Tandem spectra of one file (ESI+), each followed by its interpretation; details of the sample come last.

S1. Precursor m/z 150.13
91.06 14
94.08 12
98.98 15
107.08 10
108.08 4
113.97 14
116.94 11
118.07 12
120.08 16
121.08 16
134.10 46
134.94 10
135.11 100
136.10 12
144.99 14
Composition C10H16N+; not identified further. A better scan would help confirm this. (p = 0.90). Observed at 2.5 min.

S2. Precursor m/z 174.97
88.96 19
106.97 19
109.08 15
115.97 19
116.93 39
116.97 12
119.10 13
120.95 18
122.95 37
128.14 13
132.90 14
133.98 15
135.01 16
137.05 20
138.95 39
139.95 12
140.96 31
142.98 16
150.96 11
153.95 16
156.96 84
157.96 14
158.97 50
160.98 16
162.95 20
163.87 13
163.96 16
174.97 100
Likely inorganic or metal-containing ion. (p = 0.65). Observed at 2.5 min.

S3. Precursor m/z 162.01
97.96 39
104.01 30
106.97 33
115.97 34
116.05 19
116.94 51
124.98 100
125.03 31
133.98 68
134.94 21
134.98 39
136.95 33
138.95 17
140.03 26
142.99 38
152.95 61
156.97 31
Likely inorganic or metal-containing ion. (p = 0.80). Observed at 2.5 min.

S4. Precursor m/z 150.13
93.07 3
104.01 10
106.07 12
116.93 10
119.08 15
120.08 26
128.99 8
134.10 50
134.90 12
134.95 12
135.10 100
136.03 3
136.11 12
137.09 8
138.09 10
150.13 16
Composition C10H16N+; not identified further. Class: Pyridines and derivatives. A better scan would help confirm this. (p = 0.95). Observed at 2.9 min.

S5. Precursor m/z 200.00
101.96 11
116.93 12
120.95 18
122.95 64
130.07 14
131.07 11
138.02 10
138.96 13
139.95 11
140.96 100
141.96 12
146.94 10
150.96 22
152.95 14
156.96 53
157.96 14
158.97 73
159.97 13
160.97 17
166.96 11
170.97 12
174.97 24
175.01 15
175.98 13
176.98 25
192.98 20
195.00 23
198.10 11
Likely inorganic or metal-containing ion. (p = 0.80). Observed at 2.9 min.

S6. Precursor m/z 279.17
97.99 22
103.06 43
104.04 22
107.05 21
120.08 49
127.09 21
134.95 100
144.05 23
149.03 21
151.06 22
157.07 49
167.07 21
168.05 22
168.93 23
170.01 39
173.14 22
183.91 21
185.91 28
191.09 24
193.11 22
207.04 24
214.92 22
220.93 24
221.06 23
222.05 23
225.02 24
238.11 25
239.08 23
Best ion formula, uncertain: C15H23N2O3+. A better scan would help confirm this. Observed at 3.2 min.

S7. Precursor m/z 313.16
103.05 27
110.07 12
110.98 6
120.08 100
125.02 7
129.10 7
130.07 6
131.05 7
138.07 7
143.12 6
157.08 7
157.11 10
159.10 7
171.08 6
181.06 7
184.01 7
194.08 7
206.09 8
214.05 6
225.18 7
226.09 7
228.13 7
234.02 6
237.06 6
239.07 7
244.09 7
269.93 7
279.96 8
Likely Phe-Phe, NC(Cc1ccccc1)C(=O)NC(Cc1ccccc1)C(=O)O or a close isomer (C18H20N2O3, [M+H]+). Class: Carboxylic acids and derivatives. A better scan would help confirm this. (p = 0.82). Observed at 3.3 min.
Ranked candidates for C18H20N2O3 [M+H]+: Phe-Phe, NC(Cc1ccccc1)C(=O)NC(Cc1ccccc1)C(=O)O (0.82) | not listed (0.18)

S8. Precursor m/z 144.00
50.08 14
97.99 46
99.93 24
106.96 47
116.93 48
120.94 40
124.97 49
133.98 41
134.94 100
Likely inorganic or metal-containing ion. (p = 0.80). Observed at 3.3 min.

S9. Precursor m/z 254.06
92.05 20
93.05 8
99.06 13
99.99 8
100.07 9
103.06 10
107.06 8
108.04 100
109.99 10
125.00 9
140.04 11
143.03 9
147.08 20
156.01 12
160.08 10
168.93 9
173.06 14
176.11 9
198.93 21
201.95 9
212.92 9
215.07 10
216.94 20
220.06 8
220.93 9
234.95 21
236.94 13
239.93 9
Best ion formula, uncertain: C10H12N3O3S+. (p = 0.69). Observed at 3.4 min.

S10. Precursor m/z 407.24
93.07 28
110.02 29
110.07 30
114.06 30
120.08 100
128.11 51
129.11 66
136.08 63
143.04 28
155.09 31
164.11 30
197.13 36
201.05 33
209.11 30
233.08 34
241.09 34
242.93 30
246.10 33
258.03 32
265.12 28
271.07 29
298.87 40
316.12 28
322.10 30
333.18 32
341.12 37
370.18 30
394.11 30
Best ion formula, uncertain: C18H35N2O8+. A better scan would help confirm this. Observed at 3.5 min.

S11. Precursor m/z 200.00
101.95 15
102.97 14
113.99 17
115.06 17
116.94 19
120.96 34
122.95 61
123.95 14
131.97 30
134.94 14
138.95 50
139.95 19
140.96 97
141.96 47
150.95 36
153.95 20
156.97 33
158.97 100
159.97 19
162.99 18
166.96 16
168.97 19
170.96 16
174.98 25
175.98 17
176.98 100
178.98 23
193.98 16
Likely inorganic or metal-containing ion. (p = 0.80). Observed at 3.5 min.

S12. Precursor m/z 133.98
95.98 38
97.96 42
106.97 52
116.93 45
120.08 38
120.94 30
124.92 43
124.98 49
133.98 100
Likely inorganic or metal-containing ion. (p = 0.65). Observed at 3.5 min.

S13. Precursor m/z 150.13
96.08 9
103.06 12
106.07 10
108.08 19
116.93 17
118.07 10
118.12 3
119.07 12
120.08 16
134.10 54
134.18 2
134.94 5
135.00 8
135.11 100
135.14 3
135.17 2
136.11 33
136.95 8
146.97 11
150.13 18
Composition C10H16N+; not identified further. A better scan would help confirm this. Observed at 3.8 min.

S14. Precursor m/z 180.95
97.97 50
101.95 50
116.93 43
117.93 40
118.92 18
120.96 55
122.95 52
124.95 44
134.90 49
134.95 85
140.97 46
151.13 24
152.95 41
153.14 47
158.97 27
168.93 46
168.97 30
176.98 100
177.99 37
Likely inorganic or metal-containing ion. (p = 0.65). Observed at 3.9 min.

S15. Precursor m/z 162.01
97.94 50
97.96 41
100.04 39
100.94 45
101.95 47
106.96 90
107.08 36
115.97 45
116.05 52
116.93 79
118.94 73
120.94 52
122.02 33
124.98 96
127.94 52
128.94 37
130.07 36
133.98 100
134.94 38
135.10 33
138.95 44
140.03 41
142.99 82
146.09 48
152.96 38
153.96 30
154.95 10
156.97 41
Likely inorganic or metal-containing ion. (p = 0.65). Observed at 4.0 min.

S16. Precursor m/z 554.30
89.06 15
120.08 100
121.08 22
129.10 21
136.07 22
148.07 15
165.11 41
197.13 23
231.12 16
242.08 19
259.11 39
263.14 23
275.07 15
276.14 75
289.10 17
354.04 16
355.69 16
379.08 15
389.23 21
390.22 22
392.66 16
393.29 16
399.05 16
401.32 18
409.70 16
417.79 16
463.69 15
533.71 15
Best ion formula, uncertain: C29H40N5O6+. The call may need more than this one scan. Observed at 4.0 min.

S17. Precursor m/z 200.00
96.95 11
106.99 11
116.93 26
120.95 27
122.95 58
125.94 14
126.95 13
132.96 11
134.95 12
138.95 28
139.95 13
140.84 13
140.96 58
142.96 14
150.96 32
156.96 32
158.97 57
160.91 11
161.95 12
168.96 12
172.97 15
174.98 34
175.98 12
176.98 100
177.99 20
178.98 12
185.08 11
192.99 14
Likely inorganic or metal-containing ion. (p = 0.80). Observed at 4.0 min.

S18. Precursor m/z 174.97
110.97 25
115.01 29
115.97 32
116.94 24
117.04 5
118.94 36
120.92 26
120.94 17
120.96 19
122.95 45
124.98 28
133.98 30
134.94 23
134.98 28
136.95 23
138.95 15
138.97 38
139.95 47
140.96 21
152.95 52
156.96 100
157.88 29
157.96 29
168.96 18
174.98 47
Likely inorganic or metal-containing ion. (p = 0.65). Observed at 4.1 min.

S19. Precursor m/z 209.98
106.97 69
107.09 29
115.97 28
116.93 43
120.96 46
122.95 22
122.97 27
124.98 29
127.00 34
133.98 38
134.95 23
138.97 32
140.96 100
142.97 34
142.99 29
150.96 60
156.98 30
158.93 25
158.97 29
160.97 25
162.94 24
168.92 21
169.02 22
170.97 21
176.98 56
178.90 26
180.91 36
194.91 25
Likely inorganic or metal-containing ion. (p = 0.65). Observed at 4.2 min.

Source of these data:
Sample origin: Homo sapiens
Instrument: maXis
Study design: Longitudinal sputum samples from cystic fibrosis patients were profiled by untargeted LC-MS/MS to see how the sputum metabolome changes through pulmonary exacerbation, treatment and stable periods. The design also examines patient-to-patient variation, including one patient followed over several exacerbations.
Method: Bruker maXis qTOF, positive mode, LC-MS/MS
Clinical group: cystic fibrosis
Extract: ethyl acetate then methanol
Material: sputum
Dataset: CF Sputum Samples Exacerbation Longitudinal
Tags: cystic fibrosis, sputum
